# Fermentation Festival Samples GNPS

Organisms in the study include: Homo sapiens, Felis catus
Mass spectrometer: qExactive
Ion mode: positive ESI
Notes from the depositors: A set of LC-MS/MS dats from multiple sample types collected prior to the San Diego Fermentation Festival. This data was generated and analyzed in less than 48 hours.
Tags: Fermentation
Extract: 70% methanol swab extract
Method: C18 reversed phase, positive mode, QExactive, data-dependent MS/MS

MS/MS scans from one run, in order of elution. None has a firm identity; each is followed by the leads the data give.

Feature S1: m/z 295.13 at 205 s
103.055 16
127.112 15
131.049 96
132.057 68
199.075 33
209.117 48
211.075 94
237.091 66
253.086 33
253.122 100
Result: Low-mass fragments fit 127.112 C8H15O+, 103.055 C8H7+.

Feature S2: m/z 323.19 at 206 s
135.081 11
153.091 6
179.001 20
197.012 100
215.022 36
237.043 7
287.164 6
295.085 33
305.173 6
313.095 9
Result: Low-mass fragments fit 135.081 C9H11O+.

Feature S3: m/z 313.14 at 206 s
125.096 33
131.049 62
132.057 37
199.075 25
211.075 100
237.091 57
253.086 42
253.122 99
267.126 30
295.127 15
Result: Low-mass fragments fit 125.096 C8H13O+.
